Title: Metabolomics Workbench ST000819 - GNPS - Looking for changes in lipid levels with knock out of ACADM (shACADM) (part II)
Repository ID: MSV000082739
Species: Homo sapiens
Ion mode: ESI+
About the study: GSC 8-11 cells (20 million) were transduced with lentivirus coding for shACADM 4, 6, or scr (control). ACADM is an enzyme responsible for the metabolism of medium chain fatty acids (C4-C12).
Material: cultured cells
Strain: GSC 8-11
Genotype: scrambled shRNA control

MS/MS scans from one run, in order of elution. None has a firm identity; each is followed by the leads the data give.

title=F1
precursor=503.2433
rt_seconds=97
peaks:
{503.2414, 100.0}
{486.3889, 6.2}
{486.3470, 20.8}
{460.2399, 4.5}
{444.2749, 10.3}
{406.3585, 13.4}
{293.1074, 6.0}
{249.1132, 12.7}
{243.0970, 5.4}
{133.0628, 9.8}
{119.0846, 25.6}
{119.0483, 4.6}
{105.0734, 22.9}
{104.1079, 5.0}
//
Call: Precursor loses HNCO to 460.2399. By mass alone: 104.1079 C5H14NO+. Possible markers: 104.1079 (choline). No formula scored well. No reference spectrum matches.

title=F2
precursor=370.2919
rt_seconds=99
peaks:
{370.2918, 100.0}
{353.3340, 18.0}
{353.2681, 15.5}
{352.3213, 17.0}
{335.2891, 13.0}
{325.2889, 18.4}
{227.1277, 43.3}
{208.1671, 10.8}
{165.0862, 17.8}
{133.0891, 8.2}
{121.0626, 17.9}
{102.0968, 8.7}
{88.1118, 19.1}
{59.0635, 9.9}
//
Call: Ion formula probably C21H40NO4+. This spectrum alone may not be enough to confirm it.

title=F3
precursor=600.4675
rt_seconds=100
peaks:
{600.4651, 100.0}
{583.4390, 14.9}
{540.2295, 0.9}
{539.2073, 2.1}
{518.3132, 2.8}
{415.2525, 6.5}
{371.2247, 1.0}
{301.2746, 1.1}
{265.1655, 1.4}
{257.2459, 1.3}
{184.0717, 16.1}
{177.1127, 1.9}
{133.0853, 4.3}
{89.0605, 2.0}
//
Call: Precursor loses NH3 to 583.4390. By mass alone: 89.0605 C4H9O2+. No formula scored well. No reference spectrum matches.

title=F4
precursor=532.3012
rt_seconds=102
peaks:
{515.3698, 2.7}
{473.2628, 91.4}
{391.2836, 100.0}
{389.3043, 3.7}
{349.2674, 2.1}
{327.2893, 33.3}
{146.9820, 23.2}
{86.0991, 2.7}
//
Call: Precursor loses C2H8NO4P to 391.2836. Tentative formulas, best first: C24H48NNaO8P+ (91% of fragment height). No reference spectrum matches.

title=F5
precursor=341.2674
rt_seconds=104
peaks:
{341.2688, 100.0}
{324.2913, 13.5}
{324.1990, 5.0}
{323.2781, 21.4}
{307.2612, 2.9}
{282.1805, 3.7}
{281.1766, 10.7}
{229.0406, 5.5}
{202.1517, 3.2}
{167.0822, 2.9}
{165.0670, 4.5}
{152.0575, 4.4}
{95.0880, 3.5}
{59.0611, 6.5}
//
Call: By mass alone: 59.0611 C2H7N2+. No formula scored well. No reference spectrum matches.

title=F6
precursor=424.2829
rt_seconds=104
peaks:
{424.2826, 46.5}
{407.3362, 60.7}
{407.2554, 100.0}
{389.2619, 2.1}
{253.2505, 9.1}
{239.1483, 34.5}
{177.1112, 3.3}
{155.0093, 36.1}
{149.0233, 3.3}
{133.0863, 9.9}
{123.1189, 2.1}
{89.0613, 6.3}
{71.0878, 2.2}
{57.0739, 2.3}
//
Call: Precursor loses NH3 to 407.2554. By mass alone: 133.0863 C6H13O3+. No formula scored well. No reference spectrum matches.

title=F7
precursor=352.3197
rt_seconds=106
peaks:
{352.3213, 100.0} = precursor
{335.2936, 35.8} = C22H39O2+ (NH3 lost)
{317.2862, 5.4}
{226.2182, 3.8}
{224.1983, 15.6}
{210.1914, 4.1}
{196.1707, 11.3} = C12H22NO+
{194.1148, 7.3}
{163.1471, 3.1} = C12H19+
{159.1202, 4.7}
{156.1749, 12.5} = C10H22N+
{128.1436, 8.1} = C8H18N+
{95.0867, 4.1}
{81.0713, 6.0}
//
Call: Composition C22H42NO2+; not identified further. This scan alone may not settle the call.

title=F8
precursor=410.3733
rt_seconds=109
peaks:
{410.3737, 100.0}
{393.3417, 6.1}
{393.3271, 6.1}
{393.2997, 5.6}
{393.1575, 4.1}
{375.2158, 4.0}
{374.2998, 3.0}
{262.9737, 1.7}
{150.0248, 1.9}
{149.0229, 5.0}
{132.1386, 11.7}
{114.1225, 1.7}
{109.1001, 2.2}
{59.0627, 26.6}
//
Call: By mass alone: 132.1386 C7H18NO+. No formula scored well. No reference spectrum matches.

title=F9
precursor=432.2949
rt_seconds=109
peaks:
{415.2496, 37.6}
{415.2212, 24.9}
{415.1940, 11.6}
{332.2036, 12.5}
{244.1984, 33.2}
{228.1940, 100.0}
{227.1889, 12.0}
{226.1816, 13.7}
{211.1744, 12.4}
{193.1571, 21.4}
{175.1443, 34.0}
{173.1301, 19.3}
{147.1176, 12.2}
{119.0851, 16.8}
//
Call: By mass alone: 147.1176 C11H15+, 119.0851 C9H11+. No formula scored well. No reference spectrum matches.

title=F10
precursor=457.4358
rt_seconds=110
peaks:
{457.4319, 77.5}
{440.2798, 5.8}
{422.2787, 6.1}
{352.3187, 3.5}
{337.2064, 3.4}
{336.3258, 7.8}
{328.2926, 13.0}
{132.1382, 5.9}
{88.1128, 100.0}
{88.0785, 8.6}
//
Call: By mass alone: 132.1382 C7H18NO+, 88.1128 C5H14N+. Tentative formulas, best first: C27H57N2O3+ (34% of fragment height). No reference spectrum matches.

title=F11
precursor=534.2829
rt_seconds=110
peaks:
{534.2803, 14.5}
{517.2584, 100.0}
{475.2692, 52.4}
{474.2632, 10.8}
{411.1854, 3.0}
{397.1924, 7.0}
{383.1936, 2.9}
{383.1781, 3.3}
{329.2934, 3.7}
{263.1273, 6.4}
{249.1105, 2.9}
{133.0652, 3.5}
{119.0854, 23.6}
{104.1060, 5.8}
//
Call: Precursor loses NH3 to 517.2584, C2H4O2 to 474.2632. By mass alone: 119.0854 C9H11+, 104.1060 C5H14NO+. No formula scored well. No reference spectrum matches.

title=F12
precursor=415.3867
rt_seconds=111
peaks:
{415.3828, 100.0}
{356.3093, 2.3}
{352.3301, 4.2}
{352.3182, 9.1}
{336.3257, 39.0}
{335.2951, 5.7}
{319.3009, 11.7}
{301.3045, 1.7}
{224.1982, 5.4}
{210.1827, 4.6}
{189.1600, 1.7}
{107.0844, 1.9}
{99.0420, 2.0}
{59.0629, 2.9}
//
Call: Tentative formulas, best first: C24H51N2O3+ (40% of fragment height). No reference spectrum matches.

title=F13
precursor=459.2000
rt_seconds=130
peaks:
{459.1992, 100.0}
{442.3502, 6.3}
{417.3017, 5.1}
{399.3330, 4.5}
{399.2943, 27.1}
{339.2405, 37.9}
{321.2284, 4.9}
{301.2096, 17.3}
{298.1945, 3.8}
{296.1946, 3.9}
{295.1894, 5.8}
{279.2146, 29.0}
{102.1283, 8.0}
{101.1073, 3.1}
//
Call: By mass alone: 102.1283 C6H16N+, 101.1073 C5H13N2+. No formula scored well. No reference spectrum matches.

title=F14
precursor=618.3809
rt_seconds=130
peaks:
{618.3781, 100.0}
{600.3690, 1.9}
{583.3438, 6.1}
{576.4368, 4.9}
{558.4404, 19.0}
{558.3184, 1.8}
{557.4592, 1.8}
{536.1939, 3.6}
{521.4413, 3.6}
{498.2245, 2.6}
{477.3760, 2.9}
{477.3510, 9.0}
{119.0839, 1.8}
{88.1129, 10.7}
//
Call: Precursor loses H2O to 600.3690, H2O + NH3 to 583.3438. By mass alone: 88.1129 C5H14N+. No formula scored well. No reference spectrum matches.

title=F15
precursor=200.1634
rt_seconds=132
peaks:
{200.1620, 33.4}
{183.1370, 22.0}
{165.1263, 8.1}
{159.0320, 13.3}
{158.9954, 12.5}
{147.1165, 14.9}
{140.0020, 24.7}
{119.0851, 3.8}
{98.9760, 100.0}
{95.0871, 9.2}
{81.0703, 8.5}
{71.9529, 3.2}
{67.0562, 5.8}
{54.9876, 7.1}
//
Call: Ion formula probably C11H22NO2+. This spectrum alone may not be enough to confirm it. Some main peaks are unassigned, so the spectrum may be mixed.

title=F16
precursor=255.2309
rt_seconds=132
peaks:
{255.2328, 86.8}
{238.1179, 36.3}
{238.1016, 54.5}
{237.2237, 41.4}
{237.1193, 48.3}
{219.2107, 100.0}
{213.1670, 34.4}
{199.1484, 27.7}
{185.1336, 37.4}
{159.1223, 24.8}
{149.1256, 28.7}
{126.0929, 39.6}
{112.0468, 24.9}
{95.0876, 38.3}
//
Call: Composition C16H31O2+; not identified further.

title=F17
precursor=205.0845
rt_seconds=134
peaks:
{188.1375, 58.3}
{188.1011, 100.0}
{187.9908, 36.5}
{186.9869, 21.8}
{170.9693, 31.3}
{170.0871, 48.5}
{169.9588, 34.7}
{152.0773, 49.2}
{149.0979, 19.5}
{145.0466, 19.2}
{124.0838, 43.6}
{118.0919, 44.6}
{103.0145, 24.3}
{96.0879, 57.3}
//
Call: No formula scored well. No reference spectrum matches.

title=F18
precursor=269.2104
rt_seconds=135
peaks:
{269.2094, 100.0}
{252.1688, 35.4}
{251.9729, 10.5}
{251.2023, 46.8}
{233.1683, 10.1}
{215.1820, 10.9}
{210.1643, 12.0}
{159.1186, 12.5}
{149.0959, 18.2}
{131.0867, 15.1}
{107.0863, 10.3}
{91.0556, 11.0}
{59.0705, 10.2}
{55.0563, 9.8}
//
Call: Composition C16H29O3+; not identified further.

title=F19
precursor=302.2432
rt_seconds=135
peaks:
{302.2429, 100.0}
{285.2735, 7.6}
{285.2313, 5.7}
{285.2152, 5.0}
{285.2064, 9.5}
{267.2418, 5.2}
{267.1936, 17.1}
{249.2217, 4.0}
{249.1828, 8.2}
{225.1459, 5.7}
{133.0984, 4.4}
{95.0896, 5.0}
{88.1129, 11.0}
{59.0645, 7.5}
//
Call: Tentative formulas, best first: C15H32N3O3+ (45% of fragment height). The first would be C15H31N3O3 as [M+H]+. If C15H32N3O3+: assigned ions: 285.2152 C15H29N2O3+, 88.1129 C5H14N+. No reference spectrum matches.

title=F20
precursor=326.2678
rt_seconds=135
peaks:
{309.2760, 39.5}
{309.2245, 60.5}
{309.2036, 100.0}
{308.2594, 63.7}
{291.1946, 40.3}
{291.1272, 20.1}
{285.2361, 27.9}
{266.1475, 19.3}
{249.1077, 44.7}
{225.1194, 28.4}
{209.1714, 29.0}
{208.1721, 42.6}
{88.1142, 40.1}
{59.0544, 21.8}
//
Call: Ion formula probably C19H36NO3+. Some main peaks are unassigned, so the spectrum may be mixed.

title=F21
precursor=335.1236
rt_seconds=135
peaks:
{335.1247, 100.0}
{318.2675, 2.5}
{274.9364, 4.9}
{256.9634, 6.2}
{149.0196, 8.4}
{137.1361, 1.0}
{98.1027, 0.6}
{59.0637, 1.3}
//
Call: Composition C19H20NaO4+; not identified further. Another ion of the same compound would help confirm this.

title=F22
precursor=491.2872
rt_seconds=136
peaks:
{491.2912, 100.0} = precursor
{474.4091, 15.7}
{456.3601, 5.1}
{456.3300, 19.3}
{435.2415, 5.0}
{435.2204, 29.4}
{431.2090, 15.0}
{379.1614, 49.7} = C20H24N2NaO4+
{323.1016, 8.6} = C16H16N2NaO4+
{323.0930, 6.5}
{267.0486, 5.9} = C13H10NNaO4+•
{213.1097, 5.3} = C9H18NaO4+
{208.0998, 5.2} = C14H12N2+•
{207.1023, 3.5} = C12H15O3+
//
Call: Ion formula probably C28H40N2NaO4+.

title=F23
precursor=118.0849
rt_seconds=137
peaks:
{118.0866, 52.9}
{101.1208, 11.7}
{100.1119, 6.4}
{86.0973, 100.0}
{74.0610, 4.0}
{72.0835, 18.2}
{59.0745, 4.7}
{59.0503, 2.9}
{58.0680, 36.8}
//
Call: Composition C5H12NO2+; not identified further.

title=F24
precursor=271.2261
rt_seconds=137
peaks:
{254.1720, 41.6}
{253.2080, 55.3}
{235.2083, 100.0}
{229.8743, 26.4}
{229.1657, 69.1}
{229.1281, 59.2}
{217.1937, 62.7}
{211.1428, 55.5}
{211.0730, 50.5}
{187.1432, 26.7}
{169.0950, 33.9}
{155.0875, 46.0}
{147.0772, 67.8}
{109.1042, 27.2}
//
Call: Ion formula probably C16H31O3+.

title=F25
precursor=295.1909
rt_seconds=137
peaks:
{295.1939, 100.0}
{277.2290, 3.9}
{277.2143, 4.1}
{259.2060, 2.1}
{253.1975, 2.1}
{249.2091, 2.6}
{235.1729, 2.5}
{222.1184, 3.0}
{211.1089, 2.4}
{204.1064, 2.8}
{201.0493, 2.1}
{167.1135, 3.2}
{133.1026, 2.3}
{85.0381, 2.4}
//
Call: No formula scored well. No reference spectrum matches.

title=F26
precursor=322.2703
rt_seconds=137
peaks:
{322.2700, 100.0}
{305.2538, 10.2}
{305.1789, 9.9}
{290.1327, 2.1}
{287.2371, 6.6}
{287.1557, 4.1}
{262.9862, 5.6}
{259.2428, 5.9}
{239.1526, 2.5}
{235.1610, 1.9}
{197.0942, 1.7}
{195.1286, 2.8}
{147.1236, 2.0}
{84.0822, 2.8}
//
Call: Composition C18H37NNaO2+; not identified further. Another ion of the same compound would help confirm this.

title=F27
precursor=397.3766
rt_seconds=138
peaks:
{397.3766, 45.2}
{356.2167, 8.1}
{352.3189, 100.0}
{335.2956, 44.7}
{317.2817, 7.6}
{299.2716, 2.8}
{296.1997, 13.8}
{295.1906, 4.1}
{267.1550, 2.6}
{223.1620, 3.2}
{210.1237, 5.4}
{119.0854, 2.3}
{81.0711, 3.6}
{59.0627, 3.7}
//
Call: Precursor loses C2H7N to 352.3189. Tentative formulas, best first: C24H49N2O2+ (31% of fragment height). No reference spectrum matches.

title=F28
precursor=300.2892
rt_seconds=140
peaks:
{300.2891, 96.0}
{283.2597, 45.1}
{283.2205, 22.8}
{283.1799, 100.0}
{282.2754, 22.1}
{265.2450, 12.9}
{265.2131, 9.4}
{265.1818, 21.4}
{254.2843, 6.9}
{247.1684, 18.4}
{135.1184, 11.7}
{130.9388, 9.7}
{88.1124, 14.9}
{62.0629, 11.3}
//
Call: Ion C18H38NO2+, likely [M+H]+ of C18H37NO2; structure open.

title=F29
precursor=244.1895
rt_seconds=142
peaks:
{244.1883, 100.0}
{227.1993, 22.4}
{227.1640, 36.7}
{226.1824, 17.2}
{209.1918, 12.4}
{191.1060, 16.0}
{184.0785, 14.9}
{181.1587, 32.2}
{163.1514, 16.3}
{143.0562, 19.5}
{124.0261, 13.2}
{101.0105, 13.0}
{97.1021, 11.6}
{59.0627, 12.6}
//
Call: Precursor loses NH3 to 227.1640. No formula scored well. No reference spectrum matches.
